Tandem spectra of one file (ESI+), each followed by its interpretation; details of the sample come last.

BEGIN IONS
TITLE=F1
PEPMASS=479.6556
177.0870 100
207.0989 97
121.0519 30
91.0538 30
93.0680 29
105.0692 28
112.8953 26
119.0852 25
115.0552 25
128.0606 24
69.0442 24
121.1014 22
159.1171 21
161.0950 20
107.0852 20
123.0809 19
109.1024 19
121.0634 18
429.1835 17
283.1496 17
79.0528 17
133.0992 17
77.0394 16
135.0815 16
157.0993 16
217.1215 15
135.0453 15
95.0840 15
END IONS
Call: Fragments with one fitting formula: 159.1171 C12H15+, 123.0809 C8H11O+, 121.1014 C9H13+, 119.0852 C9H11+, 107.0852 C8H11+, 91.0538 C7H7+. Retention 7.9 min.

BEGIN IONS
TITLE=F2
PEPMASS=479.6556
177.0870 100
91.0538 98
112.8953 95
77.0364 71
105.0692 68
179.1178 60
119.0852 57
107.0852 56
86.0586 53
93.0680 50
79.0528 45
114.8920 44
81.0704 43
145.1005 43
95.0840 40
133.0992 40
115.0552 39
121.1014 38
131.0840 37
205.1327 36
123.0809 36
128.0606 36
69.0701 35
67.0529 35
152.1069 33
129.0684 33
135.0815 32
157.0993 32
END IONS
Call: Fragments with one fitting formula: 152.1069 C9H14NO+, 123.0809 C8H11O+, 121.1014 C9H13+, 119.0852 C9H11+, 107.0852 C8H11+, 91.0538 C7H7+, 81.0704 C6H9+, 69.0701 C5H9+. Retention 7.9 min.

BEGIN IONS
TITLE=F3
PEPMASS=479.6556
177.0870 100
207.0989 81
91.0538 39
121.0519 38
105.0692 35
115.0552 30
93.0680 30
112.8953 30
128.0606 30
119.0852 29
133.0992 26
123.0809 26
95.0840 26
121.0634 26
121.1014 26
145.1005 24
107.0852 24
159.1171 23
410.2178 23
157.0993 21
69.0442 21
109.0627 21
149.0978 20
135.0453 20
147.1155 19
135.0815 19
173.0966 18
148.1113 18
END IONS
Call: Fragments with one fitting formula: 159.1171 C12H15+, 123.0809 C8H11O+, 121.1014 C9H13+, 119.0852 C9H11+, 107.0852 C8H11+, 91.0538 C7H7+. Retention 7.9 min.

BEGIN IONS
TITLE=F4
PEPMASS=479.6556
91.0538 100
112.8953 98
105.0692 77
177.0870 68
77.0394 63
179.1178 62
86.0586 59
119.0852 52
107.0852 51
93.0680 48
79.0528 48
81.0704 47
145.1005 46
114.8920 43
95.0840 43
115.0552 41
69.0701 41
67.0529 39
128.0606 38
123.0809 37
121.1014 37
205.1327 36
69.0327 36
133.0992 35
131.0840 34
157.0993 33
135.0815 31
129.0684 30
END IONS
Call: Fragments with one fitting formula: 123.0809 C8H11O+, 121.1014 C9H13+, 119.0852 C9H11+, 107.0852 C8H11+, 91.0538 C7H7+, 81.0704 C6H9+, 69.0701 C5H9+. Retention 7.9 min.

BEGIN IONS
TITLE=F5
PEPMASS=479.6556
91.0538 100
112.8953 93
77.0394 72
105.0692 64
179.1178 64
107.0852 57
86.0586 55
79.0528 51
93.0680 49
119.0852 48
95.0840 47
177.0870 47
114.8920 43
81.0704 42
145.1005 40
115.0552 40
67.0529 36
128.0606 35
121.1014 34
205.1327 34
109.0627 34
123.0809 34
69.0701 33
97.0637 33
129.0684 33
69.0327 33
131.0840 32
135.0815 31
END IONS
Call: Fragments with one fitting formula: 123.0809 C8H11O+, 121.1014 C9H13+, 119.0852 C9H11+, 107.0852 C8H11+, 91.0538 C7H7+, 81.0704 C6H9+, 69.0701 C5H9+. Retention 7.9 min.

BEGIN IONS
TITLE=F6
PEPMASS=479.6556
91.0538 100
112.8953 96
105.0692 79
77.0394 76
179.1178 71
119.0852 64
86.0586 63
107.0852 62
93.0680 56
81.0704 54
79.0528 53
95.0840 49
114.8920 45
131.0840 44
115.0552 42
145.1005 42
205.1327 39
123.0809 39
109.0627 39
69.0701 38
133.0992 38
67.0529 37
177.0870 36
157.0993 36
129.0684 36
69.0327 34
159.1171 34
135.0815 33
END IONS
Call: Fragments with one fitting formula: 159.1171 C12H15+, 123.0809 C8H11O+, 119.0852 C9H11+, 107.0852 C8H11+, 91.0538 C7H7+, 81.0704 C6H9+, 69.0701 C5H9+. Retention 7.9 min.

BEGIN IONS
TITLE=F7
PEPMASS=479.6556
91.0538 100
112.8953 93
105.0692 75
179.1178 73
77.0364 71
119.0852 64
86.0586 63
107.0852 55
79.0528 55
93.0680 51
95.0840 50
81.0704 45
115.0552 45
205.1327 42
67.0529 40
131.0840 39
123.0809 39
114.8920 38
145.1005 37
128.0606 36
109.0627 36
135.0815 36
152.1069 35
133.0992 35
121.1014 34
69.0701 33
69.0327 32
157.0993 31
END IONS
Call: Fragments with one fitting formula: 152.1069 C9H14NO+, 123.0809 C8H11O+, 121.1014 C9H13+, 119.0852 C9H11+, 107.0852 C8H11+, 91.0538 C7H7+, 81.0704 C6H9+, 69.0701 C5H9+. Retention 8.0 min.

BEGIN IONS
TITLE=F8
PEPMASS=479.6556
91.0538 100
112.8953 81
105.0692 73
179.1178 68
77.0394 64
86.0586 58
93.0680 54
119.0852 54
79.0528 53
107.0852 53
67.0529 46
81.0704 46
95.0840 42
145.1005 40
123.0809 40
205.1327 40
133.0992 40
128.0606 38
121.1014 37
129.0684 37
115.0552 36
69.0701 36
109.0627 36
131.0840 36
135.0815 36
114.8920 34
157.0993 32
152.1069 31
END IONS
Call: Fragments with one fitting formula: 152.1069 C9H14NO+, 123.0809 C8H11O+, 121.1014 C9H13+, 119.0852 C9H11+, 107.0852 C8H11+, 91.0538 C7H7+, 81.0704 C6H9+, 69.0701 C5H9+. Retention 8.0 min.

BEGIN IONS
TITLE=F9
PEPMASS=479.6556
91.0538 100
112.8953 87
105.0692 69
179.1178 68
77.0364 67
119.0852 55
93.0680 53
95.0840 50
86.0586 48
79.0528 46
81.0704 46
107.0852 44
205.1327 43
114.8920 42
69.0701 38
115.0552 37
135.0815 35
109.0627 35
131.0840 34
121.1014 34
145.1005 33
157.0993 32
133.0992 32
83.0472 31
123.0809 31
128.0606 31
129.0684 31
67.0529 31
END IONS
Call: Fragments with one fitting formula: 123.0809 C8H11O+, 121.1014 C9H13+, 119.0852 C9H11+, 107.0852 C8H11+, 91.0538 C7H7+, 81.0704 C6H9+, 69.0701 C5H9+. Retention 8.0 min.

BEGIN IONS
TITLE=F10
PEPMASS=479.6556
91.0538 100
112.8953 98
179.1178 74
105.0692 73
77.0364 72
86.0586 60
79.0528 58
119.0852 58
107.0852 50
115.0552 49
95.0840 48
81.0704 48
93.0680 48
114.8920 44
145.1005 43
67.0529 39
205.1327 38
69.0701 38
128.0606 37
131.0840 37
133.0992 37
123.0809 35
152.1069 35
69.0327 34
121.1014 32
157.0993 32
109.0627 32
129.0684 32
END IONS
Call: Fragments with one fitting formula: 152.1069 C9H14NO+, 123.0809 C8H11O+, 121.1014 C9H13+, 119.0852 C9H11+, 107.0852 C8H11+, 91.0538 C7H7+, 81.0704 C6H9+, 69.0701 C5H9+. Retention 8.0 min.

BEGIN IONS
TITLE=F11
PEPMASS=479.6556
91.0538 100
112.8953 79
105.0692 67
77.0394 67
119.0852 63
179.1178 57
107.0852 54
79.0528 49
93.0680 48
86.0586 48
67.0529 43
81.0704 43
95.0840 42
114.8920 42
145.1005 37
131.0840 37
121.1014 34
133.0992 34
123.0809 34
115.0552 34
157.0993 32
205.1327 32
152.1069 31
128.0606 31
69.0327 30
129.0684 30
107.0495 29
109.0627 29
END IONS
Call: Fragments with one fitting formula: 152.1069 C9H14NO+, 123.0809 C8H11O+, 121.1014 C9H13+, 119.0852 C9H11+, 107.0852 C8H11+, 107.0495 C7H7O+, 91.0538 C7H7+, 81.0704 C6H9+. Retention 8.0 min.

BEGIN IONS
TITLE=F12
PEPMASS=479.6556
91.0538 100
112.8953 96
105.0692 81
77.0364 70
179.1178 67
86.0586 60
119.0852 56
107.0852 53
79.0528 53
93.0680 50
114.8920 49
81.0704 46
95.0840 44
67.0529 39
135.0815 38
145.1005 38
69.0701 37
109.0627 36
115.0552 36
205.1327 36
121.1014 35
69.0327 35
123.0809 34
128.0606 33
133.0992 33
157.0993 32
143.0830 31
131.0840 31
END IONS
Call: Fragments with one fitting formula: 123.0809 C8H11O+, 121.1014 C9H13+, 119.0852 C9H11+, 107.0852 C8H11+, 91.0538 C7H7+, 81.0704 C6H9+, 69.0701 C5H9+. Retention 8.0 min.

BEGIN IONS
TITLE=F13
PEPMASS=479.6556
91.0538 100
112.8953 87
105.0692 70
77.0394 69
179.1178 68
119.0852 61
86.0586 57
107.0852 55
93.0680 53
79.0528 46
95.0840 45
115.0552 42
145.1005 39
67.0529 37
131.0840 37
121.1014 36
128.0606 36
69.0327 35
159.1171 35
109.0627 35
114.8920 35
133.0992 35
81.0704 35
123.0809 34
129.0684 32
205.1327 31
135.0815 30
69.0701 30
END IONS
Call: Fragments with one fitting formula: 159.1171 C12H15+, 123.0809 C8H11O+, 121.1014 C9H13+, 119.0852 C9H11+, 107.0852 C8H11+, 91.0538 C7H7+, 81.0704 C6H9+, 69.0701 C5H9+. Retention 8.0 min.

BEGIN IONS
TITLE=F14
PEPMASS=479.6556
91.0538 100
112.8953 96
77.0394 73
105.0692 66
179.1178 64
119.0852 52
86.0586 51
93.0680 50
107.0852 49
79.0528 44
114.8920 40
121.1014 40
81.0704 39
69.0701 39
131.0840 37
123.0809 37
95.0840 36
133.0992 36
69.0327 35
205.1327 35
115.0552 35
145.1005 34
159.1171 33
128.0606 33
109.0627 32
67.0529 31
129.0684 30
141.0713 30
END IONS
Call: Fragments with one fitting formula: 159.1171 C12H15+, 123.0809 C8H11O+, 121.1014 C9H13+, 119.0852 C9H11+, 107.0852 C8H11+, 91.0538 C7H7+, 81.0704 C6H9+, 69.0701 C5H9+. Retention 8.0 min.

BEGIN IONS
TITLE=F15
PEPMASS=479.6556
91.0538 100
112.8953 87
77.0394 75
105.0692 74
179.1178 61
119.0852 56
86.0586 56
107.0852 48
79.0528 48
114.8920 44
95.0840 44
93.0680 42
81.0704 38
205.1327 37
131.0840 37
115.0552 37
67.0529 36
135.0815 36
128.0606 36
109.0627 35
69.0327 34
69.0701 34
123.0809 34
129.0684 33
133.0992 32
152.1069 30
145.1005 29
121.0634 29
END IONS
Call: Fragments with one fitting formula: 152.1069 C9H14NO+, 123.0809 C8H11O+, 119.0852 C9H11+, 107.0852 C8H11+, 91.0538 C7H7+, 81.0704 C6H9+, 69.0701 C5H9+. Retention 8.0 min.

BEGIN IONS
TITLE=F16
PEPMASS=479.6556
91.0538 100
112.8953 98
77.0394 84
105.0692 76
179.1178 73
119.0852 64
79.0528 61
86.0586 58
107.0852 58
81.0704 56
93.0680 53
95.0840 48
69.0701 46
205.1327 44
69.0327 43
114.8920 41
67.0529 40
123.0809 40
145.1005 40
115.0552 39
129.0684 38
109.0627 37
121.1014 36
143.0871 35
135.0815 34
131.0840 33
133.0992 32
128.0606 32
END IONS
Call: Fragments with one fitting formula: 123.0809 C8H11O+, 121.1014 C9H13+, 119.0852 C9H11+, 107.0852 C8H11+, 91.0538 C7H7+, 81.0704 C6H9+, 69.0701 C5H9+. Retention 8.0 min.

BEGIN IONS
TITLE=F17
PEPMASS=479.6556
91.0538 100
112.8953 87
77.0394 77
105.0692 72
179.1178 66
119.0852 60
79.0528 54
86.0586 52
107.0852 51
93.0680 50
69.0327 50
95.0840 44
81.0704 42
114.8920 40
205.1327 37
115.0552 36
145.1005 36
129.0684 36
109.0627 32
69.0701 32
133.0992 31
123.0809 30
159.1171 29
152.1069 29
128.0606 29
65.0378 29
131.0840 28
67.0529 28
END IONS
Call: Fragments with one fitting formula: 159.1171 C12H15+, 152.1069 C9H14NO+, 123.0809 C8H11O+, 119.0852 C9H11+, 107.0852 C8H11+, 91.0538 C7H7+, 81.0704 C6H9+, 69.0701 C5H9+. Retention 8.0 min.

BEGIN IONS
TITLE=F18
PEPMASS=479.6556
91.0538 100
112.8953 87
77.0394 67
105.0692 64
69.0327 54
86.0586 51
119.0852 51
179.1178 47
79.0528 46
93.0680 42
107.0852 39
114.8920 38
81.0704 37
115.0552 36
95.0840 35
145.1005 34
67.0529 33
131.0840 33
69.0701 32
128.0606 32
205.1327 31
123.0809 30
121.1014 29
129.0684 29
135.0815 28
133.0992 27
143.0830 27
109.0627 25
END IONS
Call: Fragments with one fitting formula: 123.0809 C8H11O+, 121.1014 C9H13+, 119.0852 C9H11+, 107.0852 C8H11+, 91.0538 C7H7+, 81.0704 C6H9+, 69.0701 C5H9+. Retention 8.1 min.

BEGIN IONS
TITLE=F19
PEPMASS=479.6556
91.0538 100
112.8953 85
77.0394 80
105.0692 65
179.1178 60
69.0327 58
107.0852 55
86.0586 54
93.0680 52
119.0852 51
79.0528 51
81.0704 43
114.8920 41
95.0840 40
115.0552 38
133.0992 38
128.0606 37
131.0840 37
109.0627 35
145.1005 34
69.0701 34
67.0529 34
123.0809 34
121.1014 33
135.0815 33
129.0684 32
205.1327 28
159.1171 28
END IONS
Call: Fragments with one fitting formula: 159.1171 C12H15+, 123.0809 C8H11O+, 121.1014 C9H13+, 119.0852 C9H11+, 107.0852 C8H11+, 91.0538 C7H7+, 81.0704 C6H9+, 69.0701 C5H9+. Retention 8.1 min.

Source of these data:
Organism listed for the study: Water
Material: drinking water passive sampler extract
Method: in-house method, reversed-phase LC-HRMS
Tags: Network
